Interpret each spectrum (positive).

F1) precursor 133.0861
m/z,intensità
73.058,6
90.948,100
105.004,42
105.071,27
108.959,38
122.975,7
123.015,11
C6H13O3+; most likely C6H12O3 as [M+H]+. No structure assigned. Some main peaks are unassigned, so the spectrum may be mixed. It comes off at 0.1 min.

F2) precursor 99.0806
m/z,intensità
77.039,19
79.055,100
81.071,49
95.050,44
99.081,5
C6H11O+; most likely C6H10O as [M+H]+. No structure assigned. It comes off at 0.2 min.

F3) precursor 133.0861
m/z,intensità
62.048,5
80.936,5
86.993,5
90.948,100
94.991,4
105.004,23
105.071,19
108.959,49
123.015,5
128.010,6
C6H13O3+; most likely C6H12O3 as [M+H]+. No structure assigned. Some main peaks are unassigned, so the spectrum may be mixed. It comes off at 0.4 min.

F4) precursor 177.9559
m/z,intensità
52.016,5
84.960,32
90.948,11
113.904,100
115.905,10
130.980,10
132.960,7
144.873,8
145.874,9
Likely inorganic or metal-containing ion. It comes off at 0.5 min.

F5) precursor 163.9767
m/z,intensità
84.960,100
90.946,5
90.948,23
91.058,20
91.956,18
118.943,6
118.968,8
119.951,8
Likely inorganic or metal-containing ion. It comes off at 0.5 min.

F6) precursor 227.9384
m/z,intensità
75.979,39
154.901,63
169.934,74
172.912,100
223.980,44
Likely inorganic or metal-containing ion. It comes off at 0.5 min.

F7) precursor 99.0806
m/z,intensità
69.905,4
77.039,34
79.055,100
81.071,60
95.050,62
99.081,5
C6H11O+; most likely C6H10O as [M+H]+. No structure assigned. It comes off at 0.6 min.

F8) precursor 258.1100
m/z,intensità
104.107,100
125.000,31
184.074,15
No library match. Candidate ion formulas, none certain: C8H21NO6P+ 0.58; C10H21KNO4+ 0.08. If C8H21NO6P+: fragments: 184.074 C5H15NO4P+, 125.000 C2H6O4P+, 104.107 C5H14NO+. It comes off at 0.7 min.

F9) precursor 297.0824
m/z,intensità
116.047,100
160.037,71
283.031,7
Likely siloxane background ion. This scan alone may not settle the call. It comes off at 0.8 min.

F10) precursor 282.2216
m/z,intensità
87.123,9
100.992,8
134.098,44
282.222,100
Best ion formula, uncertain: C20H28N+. It comes off at 0.8 min.

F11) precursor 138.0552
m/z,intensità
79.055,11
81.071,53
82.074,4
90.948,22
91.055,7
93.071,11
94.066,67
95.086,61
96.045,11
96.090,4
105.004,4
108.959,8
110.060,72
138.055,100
The ion is C7H8NO2+. It comes off at 0.9 min.

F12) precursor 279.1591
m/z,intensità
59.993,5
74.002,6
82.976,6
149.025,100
C16H23O4+; most likely C16H22O4 as [M+H]+. No structure assigned. Some main peaks are unassigned, so the spectrum may be mixed. It comes off at 0.9 min.

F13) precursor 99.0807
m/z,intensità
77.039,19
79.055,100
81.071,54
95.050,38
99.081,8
C6H11O+; most likely C6H10O as [M+H]+. No structure assigned. It comes off at 1.0 min.

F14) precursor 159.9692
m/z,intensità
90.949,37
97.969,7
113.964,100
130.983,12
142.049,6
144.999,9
Likely inorganic or metal-containing ion. It comes off at 1.3 min.

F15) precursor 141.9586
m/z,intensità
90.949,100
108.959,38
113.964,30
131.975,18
Likely inorganic or metal-containing ion. It comes off at 1.6 min.

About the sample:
Mass spectrometer: Thermo Fusion
Sample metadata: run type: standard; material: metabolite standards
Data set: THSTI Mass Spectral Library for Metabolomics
Keywords: metabolomics, standards
